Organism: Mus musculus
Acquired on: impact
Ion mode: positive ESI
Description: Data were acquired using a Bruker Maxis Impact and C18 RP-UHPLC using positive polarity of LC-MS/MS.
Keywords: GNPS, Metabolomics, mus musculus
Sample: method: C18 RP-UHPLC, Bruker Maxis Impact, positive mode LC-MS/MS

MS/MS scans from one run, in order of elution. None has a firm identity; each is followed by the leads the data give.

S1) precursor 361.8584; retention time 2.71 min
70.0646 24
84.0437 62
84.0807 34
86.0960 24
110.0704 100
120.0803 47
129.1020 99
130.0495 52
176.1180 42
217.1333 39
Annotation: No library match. Formula: undetermined. Low-mass fragments fit 130.0495 C5H8NO3+, 110.0704 C5H8N3+, 86.0960 C5H12N+, 84.0807 C5H10N+, 84.0437 C4H6NO+, 70.0646 C4H8N+.

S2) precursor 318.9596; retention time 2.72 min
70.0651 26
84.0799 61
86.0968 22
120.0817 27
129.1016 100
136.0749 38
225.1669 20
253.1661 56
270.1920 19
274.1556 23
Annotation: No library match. Formula: undetermined. Low-mass fragments fit 86.0968 C5H12N+, 84.0799 C5H10N+, 70.0651 C4H8N+.

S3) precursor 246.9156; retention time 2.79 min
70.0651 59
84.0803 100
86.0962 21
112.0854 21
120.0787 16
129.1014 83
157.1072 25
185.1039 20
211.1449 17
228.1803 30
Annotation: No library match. Formula: undetermined.

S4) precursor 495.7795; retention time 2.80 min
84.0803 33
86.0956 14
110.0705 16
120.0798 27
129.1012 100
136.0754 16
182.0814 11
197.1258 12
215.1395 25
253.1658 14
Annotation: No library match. Formula: undetermined. Low-mass fragments fit 110.0705 C5H8N3+, 86.0956 C5H12N+, 84.0803 C5H10N+.

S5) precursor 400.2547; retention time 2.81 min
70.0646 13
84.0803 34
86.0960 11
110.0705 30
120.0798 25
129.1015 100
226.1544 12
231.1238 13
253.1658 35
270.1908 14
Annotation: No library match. Formula: undetermined. Low-mass fragments fit 110.0705 C5H8N3+, 86.0960 C5H12N+, 84.0803 C5H10N+, 70.0646 C4H8N+.

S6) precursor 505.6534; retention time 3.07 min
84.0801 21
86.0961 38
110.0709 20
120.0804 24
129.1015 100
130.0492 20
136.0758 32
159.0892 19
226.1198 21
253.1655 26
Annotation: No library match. Formula: undetermined. Low-mass fragments fit 136.0758 C8H10NO+, 130.0492 C5H8NO3+, 86.0961 C5H12N+, 84.0801 C5H10N+.

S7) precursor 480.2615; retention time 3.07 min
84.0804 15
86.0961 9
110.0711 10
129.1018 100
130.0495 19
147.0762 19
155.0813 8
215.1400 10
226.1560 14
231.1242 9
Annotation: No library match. Formula: undetermined. Low-mass fragments fit 147.0762 C5H11N2O3+, 130.0495 C5H8NO3+, 86.0961 C5H12N+, 84.0804 C5H10N+.

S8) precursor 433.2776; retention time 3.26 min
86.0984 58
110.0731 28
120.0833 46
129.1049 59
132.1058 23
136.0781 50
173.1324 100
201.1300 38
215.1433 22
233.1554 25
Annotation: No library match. Formula: undetermined. Low-mass fragments fit 173.1324 C13H17+.

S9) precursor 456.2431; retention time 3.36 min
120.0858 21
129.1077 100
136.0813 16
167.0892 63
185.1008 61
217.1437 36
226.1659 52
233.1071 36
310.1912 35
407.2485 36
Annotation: Ion formula probably C23H38NO6S+. This spectrum alone may not be enough to confirm it.

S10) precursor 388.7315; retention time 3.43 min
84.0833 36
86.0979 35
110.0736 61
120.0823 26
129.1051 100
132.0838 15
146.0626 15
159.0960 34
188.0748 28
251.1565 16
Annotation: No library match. Formula: undetermined.

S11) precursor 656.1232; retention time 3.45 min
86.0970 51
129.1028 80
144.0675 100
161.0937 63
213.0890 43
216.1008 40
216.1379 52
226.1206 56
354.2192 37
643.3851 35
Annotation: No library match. Formula: undetermined. Low-mass fragments fit 129.1028 C6H13N2O+, 86.0970 C5H12N+.

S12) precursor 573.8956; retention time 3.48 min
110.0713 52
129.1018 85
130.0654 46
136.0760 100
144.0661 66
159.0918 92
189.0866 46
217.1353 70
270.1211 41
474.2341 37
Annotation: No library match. Formula: undetermined. Low-mass fragments fit 144.0661 C6H10NO3+, 136.0760 C8H10NO+, 130.0654 C9H8N+.

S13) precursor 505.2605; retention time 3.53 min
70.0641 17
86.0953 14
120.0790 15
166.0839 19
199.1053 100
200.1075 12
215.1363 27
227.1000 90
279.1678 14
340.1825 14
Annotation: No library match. Formula: undetermined. Low-mass fragments fit 86.0953 C5H12N+, 70.0641 C4H8N+.

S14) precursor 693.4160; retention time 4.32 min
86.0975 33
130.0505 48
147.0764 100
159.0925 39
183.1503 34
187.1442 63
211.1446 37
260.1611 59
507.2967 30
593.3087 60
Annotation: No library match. Formula: undetermined. Low-mass fragments fit 130.0505 C5H8NO3+.

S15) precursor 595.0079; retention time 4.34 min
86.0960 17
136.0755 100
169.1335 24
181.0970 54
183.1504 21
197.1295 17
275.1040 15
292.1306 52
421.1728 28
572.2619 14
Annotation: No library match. Formula: undetermined. Low-mass fragments fit 86.0960 C5H12N+.

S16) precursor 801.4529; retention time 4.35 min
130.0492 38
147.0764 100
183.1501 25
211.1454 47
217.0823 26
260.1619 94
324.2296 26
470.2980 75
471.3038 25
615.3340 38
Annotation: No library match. Formula: undetermined. Low-mass fragments fit 130.0492 C5H8NO3+.

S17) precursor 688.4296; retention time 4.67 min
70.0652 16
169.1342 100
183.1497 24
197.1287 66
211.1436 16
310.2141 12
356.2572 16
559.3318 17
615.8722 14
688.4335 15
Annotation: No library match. Formula: undetermined. Low-mass fragments fit 169.1342 C9H17N2O+, 70.0652 C4H8N+.

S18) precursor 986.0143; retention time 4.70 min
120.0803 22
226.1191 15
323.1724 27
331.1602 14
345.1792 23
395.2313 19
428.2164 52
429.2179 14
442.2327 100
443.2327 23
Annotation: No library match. Formula: undetermined.

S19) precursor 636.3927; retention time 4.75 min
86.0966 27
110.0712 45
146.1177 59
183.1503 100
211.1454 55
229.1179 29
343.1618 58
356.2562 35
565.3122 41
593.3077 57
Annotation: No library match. Formula: undetermined. Low-mass fragments fit 146.1177 C7H16NO2+, 86.0966 C5H12N+.

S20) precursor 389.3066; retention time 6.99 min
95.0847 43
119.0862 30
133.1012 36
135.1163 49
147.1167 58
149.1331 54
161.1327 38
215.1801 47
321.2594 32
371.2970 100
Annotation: The ion is C25H41O3+.
Peaks: 215.1801 C16H23+ (loss of C9H18O3); 161.1327 C12H17+; 149.1331 C11H17+; 147.1167 C11H15+; 135.1163 C10H15+; 133.1012 C10H13+; 119.0862 C9H11+; 95.0847 C7H11+
Possible structures for C25H42O4 [M+H-H2O]+ (probability): Methyl Deoxycholate, COC(=O)CCC(C)C1CCC2C3CCC4CC(O)CCC4(C)C3CC(O)C12C (0.23); COC1CCC2(C)C(CCC3C2CC(O)C2(C)C(C(C)CCC(=O)O)CCC32)C1 (0.03); none of these (0.74)
